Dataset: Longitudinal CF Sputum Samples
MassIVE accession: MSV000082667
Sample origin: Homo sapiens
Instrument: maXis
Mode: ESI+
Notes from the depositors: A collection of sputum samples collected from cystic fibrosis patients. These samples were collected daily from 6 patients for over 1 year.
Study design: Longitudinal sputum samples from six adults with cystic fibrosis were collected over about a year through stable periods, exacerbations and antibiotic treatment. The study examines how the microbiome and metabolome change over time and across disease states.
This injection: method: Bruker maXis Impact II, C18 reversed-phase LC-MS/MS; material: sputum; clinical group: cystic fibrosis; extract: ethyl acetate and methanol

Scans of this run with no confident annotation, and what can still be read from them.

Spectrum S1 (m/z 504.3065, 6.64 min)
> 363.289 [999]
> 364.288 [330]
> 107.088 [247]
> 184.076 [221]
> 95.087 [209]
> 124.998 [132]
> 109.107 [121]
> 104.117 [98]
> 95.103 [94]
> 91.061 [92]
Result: Composition C25H47NO7P+; not identified further. A better scan would help confirm this.

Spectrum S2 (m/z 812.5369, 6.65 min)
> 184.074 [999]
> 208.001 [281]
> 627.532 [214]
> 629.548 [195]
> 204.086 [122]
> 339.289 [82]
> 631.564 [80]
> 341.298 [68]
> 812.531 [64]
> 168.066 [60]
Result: Probably PS 38:4, C44H78NO10P, as [M+H]+.
Annotated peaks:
- 339.289 C21H39O3+
- 208.001 C5H7NO6P+
- 184.074 C5H15NO4P+
- 168.066 C8H10NO3+

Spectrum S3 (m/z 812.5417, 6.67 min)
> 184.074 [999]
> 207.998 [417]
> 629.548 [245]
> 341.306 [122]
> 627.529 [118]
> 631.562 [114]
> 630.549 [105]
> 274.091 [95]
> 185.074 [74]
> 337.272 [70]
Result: Ion C44H79NO10P+, likely [M+H]+ of C44H78NO10P; structure open.
Annotated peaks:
- 341.306 C21H41O3+
- 184.074 C5H15NO4P+

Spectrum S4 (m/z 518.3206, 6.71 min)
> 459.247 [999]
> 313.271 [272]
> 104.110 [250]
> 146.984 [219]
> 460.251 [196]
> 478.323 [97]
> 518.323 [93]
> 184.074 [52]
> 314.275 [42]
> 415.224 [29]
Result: Composition C24H50NNaO7P+; not identified further. A better scan would help confirm this.

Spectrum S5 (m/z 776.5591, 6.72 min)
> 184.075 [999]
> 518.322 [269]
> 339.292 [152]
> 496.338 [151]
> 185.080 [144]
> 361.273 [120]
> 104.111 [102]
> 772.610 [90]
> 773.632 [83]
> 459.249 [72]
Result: Tentative composition C45H79NO7P+.
Annotated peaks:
- 518.322 C30H47O5P+•
- 496.338 C28H49O5P+•
- 339.292 C21H39O3+
- 184.075 C5H15NO4P+

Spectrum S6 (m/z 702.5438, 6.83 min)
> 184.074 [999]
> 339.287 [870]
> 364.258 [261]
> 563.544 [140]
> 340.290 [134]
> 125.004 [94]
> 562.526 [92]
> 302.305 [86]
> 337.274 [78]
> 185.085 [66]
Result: Tentative composition C39H77NO7P+.

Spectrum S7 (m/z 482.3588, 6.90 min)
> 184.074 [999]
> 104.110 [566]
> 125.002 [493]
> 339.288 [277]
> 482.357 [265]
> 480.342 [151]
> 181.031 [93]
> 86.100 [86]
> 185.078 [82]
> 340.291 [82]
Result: Tentative composition C24H53NO6P+. Another ion of the same compound would help confirm this.
Annotated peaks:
- 184.074 C5H15NO4P+

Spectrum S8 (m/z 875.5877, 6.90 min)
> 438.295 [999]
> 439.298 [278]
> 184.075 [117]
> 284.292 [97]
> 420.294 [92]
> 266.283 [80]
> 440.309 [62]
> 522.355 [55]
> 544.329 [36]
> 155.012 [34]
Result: Tentative composition C42H89N2O12P2+. Another ion of the same compound would help confirm this.
Annotated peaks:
- 184.075 C5H15NO4P+

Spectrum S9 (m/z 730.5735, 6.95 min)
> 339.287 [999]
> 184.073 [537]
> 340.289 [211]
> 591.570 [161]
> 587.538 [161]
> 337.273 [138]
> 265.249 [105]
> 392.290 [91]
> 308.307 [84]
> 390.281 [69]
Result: Composition C41H81NO7P+; not identified further.

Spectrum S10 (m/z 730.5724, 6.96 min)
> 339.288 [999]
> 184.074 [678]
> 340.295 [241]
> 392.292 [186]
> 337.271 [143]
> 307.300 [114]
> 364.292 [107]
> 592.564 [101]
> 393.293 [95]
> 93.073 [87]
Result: Composition C41H81NO7P+; not identified further.

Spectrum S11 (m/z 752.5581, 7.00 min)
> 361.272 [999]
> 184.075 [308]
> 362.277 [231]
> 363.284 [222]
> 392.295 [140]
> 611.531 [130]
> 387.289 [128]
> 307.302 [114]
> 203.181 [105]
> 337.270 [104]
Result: Composition C43H79NO7P+; not identified further.

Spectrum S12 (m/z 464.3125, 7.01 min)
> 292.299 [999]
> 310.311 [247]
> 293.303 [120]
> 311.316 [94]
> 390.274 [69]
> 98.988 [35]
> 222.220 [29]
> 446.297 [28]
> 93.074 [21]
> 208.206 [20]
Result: Composition C23H47NO6P+; not identified further. A better scan would help confirm this.

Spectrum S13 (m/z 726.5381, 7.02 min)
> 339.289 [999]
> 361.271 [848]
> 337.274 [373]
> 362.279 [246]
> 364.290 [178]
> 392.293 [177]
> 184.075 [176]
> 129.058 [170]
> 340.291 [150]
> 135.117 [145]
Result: Composition C41H77NO7P+; not identified further. A better scan would help confirm this.

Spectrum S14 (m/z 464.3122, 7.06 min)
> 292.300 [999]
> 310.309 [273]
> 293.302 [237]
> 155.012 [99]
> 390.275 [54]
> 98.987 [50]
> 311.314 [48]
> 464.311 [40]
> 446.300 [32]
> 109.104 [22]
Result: Composition C23H47NO6P+; not identified further. A better scan would help confirm this.

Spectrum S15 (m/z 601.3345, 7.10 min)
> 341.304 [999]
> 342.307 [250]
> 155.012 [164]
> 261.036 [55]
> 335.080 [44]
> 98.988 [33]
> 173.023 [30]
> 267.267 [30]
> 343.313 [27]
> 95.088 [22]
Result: Tentative composition C27H54O12P+. Another ion of the same compound would help confirm this.

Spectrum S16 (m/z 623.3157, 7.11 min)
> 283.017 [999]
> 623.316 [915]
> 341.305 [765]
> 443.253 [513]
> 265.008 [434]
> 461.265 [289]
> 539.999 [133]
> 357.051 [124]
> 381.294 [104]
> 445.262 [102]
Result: Composition C27H53NaO12P+; not identified further.

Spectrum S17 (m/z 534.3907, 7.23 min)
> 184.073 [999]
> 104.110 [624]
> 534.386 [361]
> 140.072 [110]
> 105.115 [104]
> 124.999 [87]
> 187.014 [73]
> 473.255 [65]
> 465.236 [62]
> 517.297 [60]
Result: Composition C28H57NO6P+; not identified further. A better scan would help confirm this.

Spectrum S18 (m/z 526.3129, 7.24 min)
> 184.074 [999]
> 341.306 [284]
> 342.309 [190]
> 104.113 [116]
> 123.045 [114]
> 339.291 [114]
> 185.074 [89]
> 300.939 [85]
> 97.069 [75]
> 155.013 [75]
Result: Tentative composition C24H49NO9P+.
Annotated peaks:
- 341.306 C21H41O3+
- 339.291 C21H39O3+
- 184.074 C5H15NO4P+
- 123.045 C7H7O2+

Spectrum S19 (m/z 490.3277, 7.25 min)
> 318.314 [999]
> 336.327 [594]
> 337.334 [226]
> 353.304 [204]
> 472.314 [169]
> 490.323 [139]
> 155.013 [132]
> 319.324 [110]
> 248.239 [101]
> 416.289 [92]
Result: Composition C25H49NO6P+; not identified further. A better scan would help confirm this.

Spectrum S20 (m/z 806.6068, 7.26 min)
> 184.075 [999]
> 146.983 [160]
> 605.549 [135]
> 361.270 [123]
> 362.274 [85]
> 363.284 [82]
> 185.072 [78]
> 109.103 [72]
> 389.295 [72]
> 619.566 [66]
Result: Ion C47H85NO7P+, likely [M+H-H2O]+ of C47H86NO8P; structure open. Likely class: Glycerophospholipids.
Annotated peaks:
- 362.274 C22H36NO3+
- 184.075 C5H15NO4P+
- 109.103 C8H13+

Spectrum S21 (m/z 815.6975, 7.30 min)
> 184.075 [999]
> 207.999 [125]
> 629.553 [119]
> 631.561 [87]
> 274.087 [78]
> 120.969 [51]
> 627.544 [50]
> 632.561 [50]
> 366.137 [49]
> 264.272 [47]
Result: Ion C47H96N2O6P+, likely [M+H]+ of C47H95N2O6P; structure open.
Annotated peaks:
- 631.561 C36H76N2O4P+
- 264.272 C18H34N+
- 184.075 C5H15NO4P+
- 120.969 C2H2O4P+

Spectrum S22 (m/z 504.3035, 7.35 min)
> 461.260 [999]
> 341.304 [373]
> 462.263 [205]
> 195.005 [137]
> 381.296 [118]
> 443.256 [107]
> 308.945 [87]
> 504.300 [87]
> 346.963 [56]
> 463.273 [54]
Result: Composition C23H48NNaO7P+; not identified further.

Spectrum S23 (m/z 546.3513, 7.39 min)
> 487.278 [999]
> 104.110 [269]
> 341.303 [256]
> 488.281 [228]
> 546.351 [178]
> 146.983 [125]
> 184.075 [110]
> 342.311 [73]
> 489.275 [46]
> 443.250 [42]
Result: Composition C26H54NNaO7P+; not identified further. A better scan would help confirm this.

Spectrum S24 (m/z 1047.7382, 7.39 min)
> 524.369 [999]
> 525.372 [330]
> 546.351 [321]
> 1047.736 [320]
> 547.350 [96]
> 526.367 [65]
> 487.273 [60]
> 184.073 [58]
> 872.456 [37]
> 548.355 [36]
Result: Composition C52H109N2O14P2+; not identified further. Another ion of the same compound would help confirm this. Some main peaks are unassigned, so the spectrum may be mixed.

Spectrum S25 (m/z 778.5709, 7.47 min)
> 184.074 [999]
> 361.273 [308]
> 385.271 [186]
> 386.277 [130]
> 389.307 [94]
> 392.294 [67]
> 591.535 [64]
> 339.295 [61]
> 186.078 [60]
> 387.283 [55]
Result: Tentative composition C45H81NO7P+.
Annotated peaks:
- 392.294 C20H43NO4P+
- 389.307 C25H41O3+
- 184.074 C5H15NO4P+

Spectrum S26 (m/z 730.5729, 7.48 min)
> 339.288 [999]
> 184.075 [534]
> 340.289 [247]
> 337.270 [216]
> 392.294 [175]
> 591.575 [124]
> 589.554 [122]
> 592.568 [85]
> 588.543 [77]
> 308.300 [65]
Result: Composition C41H81NO7P+; not identified further.

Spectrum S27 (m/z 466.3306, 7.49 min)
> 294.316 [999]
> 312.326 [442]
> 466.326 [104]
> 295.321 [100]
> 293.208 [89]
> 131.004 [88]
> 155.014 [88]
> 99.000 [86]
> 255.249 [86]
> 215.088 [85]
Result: Tentative composition C23H49NO6P+.
Annotated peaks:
- 312.326 C20H42NO+
- 294.316 C20H40N+

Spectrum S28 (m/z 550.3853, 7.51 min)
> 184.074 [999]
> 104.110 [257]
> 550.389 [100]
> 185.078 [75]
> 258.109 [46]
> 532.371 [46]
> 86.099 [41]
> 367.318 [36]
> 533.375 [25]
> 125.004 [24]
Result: Ion C28H57NO7P+, likely [M+H]+ of C28H56NO7P; structure open. A better scan would help confirm this.
Annotated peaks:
- 550.389 C28H57NO7P+ (precursor)
- 184.074 C5H15NO4P+

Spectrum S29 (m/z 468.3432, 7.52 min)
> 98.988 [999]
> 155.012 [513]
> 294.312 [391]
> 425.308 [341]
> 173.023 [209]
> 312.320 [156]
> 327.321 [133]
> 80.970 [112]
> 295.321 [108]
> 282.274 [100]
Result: Tentatively the lipid LPE O-18:0 (C23H50NO6P, [M+H]+).
Annotated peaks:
- 425.308 C21H46O6P+ (C2H5N lost)
- 173.023 C3H10O6P+
- 155.012 C3H8O5P+

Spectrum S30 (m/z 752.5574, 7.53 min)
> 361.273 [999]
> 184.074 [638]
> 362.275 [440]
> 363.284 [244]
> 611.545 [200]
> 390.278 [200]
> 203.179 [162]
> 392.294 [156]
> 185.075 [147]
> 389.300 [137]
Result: Composition C43H79NO7P+; not identified further. Likely class: Glycerophospholipids.
Annotated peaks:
- 611.545 C41H71O3+
- 392.294 C20H43NO4P+
- 390.278 C20H41NO4P+
- 184.074 C5H15NO4P+
